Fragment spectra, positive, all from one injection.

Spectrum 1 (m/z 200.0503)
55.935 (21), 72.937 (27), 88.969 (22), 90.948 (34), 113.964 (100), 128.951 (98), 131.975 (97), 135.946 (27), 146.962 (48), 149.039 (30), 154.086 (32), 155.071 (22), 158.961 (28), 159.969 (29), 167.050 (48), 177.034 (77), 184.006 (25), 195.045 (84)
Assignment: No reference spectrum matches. Formula: undetermined. Low-mass fragments fit 155.071 C8H11O3+. Eluted at 73 s.

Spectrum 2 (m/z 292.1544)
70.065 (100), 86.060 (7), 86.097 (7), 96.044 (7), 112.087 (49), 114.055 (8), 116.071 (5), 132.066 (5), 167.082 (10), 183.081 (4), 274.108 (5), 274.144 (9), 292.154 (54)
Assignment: Main product ions: 274.144 C16H20NO3+, 114.055 C5H8NO2+, 96.044 C5H6NO+, 70.065 C4H8N+. Ion C16H22NO4+, likely [M+H]+ of C16H21NO4; structure open. Eluted at 63 s.

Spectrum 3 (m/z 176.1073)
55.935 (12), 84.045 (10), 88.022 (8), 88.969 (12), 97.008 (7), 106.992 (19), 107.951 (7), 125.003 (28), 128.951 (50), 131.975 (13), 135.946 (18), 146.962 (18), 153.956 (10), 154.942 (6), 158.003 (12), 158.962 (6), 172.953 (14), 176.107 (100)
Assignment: Tentative composition C11H14NO+. Another ion of the same compound would help confirm this. Much of the strong signal is not assigned to this ion. Eluted at 67 s.

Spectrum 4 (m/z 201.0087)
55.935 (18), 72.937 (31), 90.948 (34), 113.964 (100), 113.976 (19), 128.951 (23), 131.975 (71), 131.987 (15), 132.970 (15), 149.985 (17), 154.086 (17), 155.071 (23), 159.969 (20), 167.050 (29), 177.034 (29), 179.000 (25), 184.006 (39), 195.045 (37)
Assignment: Reads as iron adduct ion (FeC7H10N2Na+). Eluted at 71 s.

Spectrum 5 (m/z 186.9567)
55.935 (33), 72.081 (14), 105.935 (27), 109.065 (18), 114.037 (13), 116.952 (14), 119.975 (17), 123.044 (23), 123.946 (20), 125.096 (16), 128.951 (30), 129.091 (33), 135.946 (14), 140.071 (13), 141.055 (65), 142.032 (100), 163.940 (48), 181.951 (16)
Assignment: Reads as inorganic or metal-containing ion. Eluted at 75 s.

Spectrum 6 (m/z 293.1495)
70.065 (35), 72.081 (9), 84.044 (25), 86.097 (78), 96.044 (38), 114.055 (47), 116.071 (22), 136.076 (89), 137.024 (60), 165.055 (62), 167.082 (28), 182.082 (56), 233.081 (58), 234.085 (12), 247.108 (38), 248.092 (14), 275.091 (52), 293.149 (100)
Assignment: Tentative composition C15H21N2O4+. This scan alone may not settle the call. Eluted at 76 s.

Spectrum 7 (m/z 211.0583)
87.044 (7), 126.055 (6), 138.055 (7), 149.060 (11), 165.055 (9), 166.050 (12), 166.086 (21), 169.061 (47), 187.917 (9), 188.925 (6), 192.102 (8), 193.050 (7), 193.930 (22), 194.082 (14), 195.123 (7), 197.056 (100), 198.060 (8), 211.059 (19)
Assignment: Tentative composition C8H12NaO5+. Another ion of the same compound would help confirm this. Much of the strong signal is not assigned to this ion. Eluted at 68 s.

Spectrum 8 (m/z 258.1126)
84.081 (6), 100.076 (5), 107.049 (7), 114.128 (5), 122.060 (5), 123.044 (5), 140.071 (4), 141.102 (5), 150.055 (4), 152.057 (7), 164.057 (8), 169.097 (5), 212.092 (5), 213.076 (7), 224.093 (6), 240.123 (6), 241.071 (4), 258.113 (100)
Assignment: Tentative composition C15H16NO3+. This scan alone may not settle the call. Eluted at 67 s.

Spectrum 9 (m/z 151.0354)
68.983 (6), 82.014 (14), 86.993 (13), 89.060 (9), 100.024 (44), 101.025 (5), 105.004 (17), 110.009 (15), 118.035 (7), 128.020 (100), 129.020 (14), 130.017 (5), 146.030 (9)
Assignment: Reads as magnesium adduct ion (MgC5H7N2O2+). Eluted at 75 s.

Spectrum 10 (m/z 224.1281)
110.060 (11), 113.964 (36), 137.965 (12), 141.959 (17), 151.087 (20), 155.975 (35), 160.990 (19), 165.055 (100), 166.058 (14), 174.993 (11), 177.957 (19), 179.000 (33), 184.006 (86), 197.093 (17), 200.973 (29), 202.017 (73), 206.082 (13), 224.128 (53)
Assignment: Tentative composition C12H18NO3+. This scan alone may not settle the call. Much of the strong signal is not assigned to this ion. Eluted at 71 s.

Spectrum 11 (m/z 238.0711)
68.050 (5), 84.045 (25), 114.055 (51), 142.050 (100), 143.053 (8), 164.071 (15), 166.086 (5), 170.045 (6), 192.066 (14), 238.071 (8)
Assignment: Main product ions: 142.050 C6H8NO3+, 114.055 C5H8NO2+, 84.045 C4H6NO+. Tentatively O=C(CN1C(=O)CCC1C(=O)O)c1ccco1 (C11H11NO5, [M+H]+). Likely class: Carboxylic acids and derivatives. Eluted at 63 s.
Chance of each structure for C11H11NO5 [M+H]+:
O=C(CN1C(=O)CCC1C(=O)O)c1ccco1, p=0.70
other, p=0.30

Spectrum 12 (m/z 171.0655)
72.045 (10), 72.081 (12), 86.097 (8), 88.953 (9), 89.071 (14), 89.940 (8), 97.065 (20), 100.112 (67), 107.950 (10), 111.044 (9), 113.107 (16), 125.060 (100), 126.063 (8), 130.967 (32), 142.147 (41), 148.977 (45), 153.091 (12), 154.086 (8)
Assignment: Main product ions: 125.060 C7H9O2+, 111.044 C6H7O2+, 97.065 C6H9O+. Ion C8H11O4+, likely [M+H]+ of C8H10O4; structure open. Much of the strong signal is not assigned to this ion. Eluted at 68 s.

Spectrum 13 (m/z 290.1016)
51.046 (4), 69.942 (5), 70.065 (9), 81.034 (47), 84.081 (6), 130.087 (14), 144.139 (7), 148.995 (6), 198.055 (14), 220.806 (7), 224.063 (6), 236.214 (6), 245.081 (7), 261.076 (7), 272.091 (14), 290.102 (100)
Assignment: Ion C15H16NO5+, likely [M+H]+ of C15H15NO5; structure open. This scan alone may not settle the call. Eluted at 74 s.
Chance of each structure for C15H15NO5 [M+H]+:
COC(=O)C1C2C=CC3(CN(Cc4ccco4)C(=O)C13)O2, p=0.11
other, p=0.89

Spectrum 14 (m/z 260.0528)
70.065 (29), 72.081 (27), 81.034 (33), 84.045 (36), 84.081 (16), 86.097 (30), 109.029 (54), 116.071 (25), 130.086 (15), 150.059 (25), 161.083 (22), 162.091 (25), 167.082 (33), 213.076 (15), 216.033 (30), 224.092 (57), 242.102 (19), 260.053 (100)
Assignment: Composition C11H11NNaO5+; not identified further. Another ion of the same compound would help confirm this. Eluted at 63 s.

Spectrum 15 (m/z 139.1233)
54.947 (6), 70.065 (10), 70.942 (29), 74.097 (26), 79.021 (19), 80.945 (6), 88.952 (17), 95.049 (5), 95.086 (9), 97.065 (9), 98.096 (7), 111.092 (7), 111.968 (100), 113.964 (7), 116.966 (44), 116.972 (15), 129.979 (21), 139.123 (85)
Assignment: Tentative composition C8H15N2+. The call may need more than this one scan. Much of the strong signal is not assigned to this ion. Eluted at 72 s.

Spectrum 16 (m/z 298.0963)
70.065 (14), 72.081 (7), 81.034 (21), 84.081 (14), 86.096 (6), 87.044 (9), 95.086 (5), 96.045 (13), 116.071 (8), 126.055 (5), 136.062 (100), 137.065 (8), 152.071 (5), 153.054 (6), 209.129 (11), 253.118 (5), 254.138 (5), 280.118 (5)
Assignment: Peaks explained: 136.062 C5H6N5+, 84.081 C5H10N+, 81.034 C5H5O+. [M+H]+ of C11H15N5O3S; a weak lead is 5'-methylthioadenosine, CSCC1OC(n2cnc3c(N)ncnc32)C(O)C1O or something close to it. Likely class: 5'-deoxyribonucleosides. Eluted at 70 s.
Chance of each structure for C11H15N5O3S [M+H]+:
5'-methylthioadenosine, CSCC1OC(n2cnc3c(N)ncnc32)C(O)C1O, p=0.26
CSC1C(O)C(CO)OC1n1cnc2c(N)ncnc21, p=0.04
other, p=0.70

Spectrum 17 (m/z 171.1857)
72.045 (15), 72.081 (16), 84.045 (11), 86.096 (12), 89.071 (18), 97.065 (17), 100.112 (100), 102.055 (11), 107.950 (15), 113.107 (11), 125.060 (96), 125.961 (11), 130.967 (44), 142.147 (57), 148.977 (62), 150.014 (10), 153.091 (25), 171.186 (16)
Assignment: Peaks explained: 113.107 C6H13N2+, 100.112 C6H14N+, 86.096 C5H12N+, 72.081 C4H10N+. Ion C10H23N2+, likely [M+H]+ of C10H22N2; structure open. Much of the strong signal is not assigned to this ion. Eluted at 66 s.

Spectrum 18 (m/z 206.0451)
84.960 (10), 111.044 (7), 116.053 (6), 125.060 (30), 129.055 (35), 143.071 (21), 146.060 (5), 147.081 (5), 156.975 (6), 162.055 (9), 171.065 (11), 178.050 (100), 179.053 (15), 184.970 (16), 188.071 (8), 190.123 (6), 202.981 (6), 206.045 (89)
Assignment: Composition C10H8NO4+; not identified further. This scan alone may not settle the call. Eluted at 73 s.

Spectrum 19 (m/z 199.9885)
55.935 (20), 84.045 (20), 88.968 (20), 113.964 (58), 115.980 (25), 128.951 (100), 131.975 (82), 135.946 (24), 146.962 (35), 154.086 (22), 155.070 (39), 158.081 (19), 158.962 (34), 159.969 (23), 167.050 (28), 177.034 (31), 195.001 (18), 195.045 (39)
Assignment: Reads as inorganic or metal-containing ion. Eluted at 69 s.

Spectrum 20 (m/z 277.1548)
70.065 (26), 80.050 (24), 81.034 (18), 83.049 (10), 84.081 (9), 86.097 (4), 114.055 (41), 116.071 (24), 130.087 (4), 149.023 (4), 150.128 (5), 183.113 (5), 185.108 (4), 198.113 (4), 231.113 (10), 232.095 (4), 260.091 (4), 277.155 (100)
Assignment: Tentative composition C15H21N2O3+. This scan alone may not settle the call. Eluted at 60 s.

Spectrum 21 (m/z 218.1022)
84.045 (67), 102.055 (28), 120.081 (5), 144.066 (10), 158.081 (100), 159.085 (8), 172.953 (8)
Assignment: Assigned ions: 158.081 C7H12NO3+, 84.045 C4H6NO+. Tentatively 4-acetamido-5-ethoxy-5-oxopentanoic acid, CCOC(=O)C(CCC(=O)O)NC(C)=O (C9H15NO5, [M+H]+). Likely class: Carboxylic acids and derivatives. Eluted at 65 s.
Chance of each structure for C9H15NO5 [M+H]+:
4-acetamido-5-ethoxy-5-oxopentanoic acid, CCOC(=O)C(CCC(=O)O)NC(C)=O, p=0.63
2-(butanoylamino)pentanedioic acid, CCCC(=O)NC(CCC(=O)O)C(=O)O, p=0.04
2-acetamido-5-ethoxy-5-oxopentanoic acid, CCOC(=O)CCC(NC(C)=O)C(=O)O, p=0.04
other, p=0.29

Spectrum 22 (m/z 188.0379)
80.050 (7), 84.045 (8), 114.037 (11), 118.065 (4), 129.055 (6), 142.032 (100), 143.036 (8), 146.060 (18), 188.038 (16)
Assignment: Peaks explained: 142.032 C6H8NOS+, 114.037 C5H8NS+. Tentatively O=C(O)C1CSC2CCC(=O)N21 (C7H9NO3S, [M+H]+). Eluted at 65 s.
Chance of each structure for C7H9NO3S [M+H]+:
O=C(O)C1CSC2CCC(=O)N21, p=0.58
other, p=0.42

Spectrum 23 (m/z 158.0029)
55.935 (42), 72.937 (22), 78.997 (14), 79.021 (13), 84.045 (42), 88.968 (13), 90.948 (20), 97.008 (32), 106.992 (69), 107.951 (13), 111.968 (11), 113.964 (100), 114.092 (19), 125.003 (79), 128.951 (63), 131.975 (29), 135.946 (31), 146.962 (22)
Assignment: Reads as inorganic or metal-containing ion. Eluted at 72 s.

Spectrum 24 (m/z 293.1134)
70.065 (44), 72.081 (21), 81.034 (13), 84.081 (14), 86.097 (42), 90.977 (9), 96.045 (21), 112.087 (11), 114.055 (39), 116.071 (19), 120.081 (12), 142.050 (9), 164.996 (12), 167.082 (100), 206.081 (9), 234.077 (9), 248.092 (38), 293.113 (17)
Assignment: Main product ions: 167.082 C8H11N2O2+, 70.065 C4H8N+. Ion C14H17N2O5+, likely [M+H]+ of C14H16N2O5; structure open. Eluted at 70 s.

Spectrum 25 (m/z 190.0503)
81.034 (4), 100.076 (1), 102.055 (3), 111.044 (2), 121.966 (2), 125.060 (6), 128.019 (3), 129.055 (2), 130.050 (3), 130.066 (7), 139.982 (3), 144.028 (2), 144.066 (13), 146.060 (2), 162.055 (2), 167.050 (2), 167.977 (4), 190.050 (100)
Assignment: Tentative composition C10H8NO3+. The call may need more than this one scan. Eluted at 74 s.
